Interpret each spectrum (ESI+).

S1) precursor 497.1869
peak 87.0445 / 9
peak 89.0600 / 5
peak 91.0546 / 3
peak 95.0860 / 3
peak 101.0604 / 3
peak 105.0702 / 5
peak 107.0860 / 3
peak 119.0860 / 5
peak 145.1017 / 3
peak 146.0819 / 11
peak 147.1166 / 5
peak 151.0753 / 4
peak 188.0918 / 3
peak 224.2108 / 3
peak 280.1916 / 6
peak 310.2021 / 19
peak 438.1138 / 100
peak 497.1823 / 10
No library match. Ranked ion formulas (unconfirmed): C23H34N2O6PS+, score 0.11. Precursor loses C3H9N to 438.1138. Fragments with one fitting formula: 147.1166 C11H15+, 146.0819 C6H12NO3+, 89.0600 C4H9O2+, 87.0445 C4H7O2+. It comes off at 7.8 min.

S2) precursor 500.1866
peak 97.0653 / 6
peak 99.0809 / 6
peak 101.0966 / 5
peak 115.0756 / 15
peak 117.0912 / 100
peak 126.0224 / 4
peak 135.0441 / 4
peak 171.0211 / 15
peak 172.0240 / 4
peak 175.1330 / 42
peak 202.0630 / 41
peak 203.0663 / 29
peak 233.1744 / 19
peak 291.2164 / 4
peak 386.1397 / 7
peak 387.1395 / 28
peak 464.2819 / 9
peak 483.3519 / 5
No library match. Formula: undetermined. Fragments with one fitting formula: 117.0912 C6H13O2+, 115.0756 C6H11O2+, 99.0809 C6H11O+, 97.0653 C6H9O+. It comes off at 7.8 min.

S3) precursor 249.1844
peak 93.0705 / 24 C7H9+
peak 95.0860 / 25 C7H11+
peak 107.0860 / 38 C8H11+
peak 115.1122 / 50 C7H15O+
peak 117.0912 / 40 C6H13O2+
peak 119.0857 / 41 C9H11+
peak 121.1015 / 28 C9H13+
peak 133.1012 / 37 C10H13+
peak 145.1016 / 22 C11H13+
peak 147.1169 / 39 C11H15+
peak 161.1325 / 31 C12H17+ (C4H8O2 lost)
peak 173.1538 / 31 C10H21O2+ (C6H4 lost)
peak 189.1282 / 29 C13H17O+ (C3H8O lost)
peak 189.1638 / 42 C14H21+ (C2H4O2 lost)
peak 203.1435 / 31 C14H19O+ (C2H6O lost)
peak 231.1381 / 74
peak 231.1741 / 42
peak 249.1855 / 100 precursor
Ion formula C16H25O2+; adduct and structure open. It comes off at 8.0 min.

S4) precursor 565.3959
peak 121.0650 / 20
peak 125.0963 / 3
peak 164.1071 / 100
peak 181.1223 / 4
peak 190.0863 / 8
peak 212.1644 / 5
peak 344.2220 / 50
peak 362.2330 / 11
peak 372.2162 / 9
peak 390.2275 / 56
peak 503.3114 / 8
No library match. Ranked ion formulas (unconfirmed): C28H58N2O7P+, score 0.10; C30H53N4O6+, score 0.10. Fragments with one fitting formula: 121.0650 C8H9O+. It comes off at 8.1 min.

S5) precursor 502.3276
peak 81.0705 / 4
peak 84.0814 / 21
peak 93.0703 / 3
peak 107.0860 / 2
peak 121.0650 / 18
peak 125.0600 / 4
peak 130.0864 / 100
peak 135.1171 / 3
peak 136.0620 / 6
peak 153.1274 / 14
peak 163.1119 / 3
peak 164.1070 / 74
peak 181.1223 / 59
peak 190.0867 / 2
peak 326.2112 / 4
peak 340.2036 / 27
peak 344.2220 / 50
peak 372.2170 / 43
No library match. Ranked ion formulas (unconfirmed): C28H44N3O5+, score 0.79. Top candidate: [M+H]+ of C28H43N3O5. Under C28H44N3O5+: fragments: 372.2170 C22H30NO4+, 344.2220 C21H30NO3+, 340.2036 C20H26N3O2+, 326.2112 C21H28NO2+, 181.1223 C11H17O2+, 164.1070 C10H14NO+, 153.1274 C10H17O+, 130.0864 C6H12NO2+, 125.0600 C7H9O2+, 121.0650 C8H9O+, 84.0814 C5H10N+, 81.0705 C6H9+. It comes off at 8.1 min.

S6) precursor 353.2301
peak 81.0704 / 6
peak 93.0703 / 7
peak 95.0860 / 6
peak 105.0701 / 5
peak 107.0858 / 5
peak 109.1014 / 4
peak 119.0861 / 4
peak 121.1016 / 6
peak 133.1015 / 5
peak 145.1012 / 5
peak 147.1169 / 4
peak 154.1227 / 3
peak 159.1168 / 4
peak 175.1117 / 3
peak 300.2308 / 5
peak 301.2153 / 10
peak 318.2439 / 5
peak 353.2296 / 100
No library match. Formula: undetermined. Fragments with one fitting formula: 159.1168 C12H15+, 147.1169 C11H15+, 145.1012 C11H13+, 133.1015 C10H13+, 121.1016 C9H13+, 119.0861 C9H11+, 109.1014 C8H13+, 107.0858 C8H11+, 105.0701 C8H9+, 95.0860 C7H11+, 93.0703 C7H9+, 81.0704 C6H9+. It comes off at 8.1 min.

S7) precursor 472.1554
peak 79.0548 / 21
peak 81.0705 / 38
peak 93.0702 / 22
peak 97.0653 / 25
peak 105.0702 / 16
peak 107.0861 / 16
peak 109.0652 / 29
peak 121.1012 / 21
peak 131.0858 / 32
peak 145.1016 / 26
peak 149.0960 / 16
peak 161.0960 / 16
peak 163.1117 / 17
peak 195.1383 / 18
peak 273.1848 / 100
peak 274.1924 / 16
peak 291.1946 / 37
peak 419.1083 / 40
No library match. Ranked ion formulas (unconfirmed): C19H26N3O11+, score 0.62. Top candidate: [M+H]+ of C19H25N3O11. Under C19H26N3O11+: fragment formulas: 419.1083 C19H19N2O9+, 195.1383 C12H19O2+, 163.1117 C11H15O+, 161.0960 C11H13O+, 149.0960 C10H13O+, 145.1016 C11H13+, 131.0858 C10H11+, 121.1012 C9H13+, 109.0652 C7H9O+, 107.0861 C8H11+, 105.0702 C8H9+, 97.0653 C6H9O+, 93.0702 C7H9+, 81.0705 C6H9+, 79.0548 C6H7+. It comes off at 8.2 min.

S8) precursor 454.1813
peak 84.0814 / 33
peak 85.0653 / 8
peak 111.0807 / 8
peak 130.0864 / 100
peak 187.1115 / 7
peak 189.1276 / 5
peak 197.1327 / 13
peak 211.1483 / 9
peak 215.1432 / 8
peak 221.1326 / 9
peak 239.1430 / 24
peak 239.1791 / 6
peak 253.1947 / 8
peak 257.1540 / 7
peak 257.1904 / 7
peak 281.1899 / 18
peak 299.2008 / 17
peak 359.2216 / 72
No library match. Formula: undetermined. Fragments with one fitting formula: 130.0864 C6H12NO2+, 111.0807 C7H11O+, 85.0653 C5H9O+, 84.0814 C5H10N+. Often a marker: 84.0814 (lysine or pipecolate immonium); isomers are possible. It comes off at 8.2 min.

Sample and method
Source given for the study: environmental samples
Mass spectrometer: Q Exactive
Study design: Coastal seawater dissolved organic matter extracted by solid phase (PPL) from Hawaii sites was profiled by non-targeted LC-MS/MS. Samples come from two surveys (SMART and MBHUI) with blanks and QC runs.
Preparation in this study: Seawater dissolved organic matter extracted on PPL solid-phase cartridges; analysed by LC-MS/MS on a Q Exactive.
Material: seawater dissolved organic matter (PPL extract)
Setting: coastal survey (MBHUI)
Extract: PPL solid phase extraction
Title: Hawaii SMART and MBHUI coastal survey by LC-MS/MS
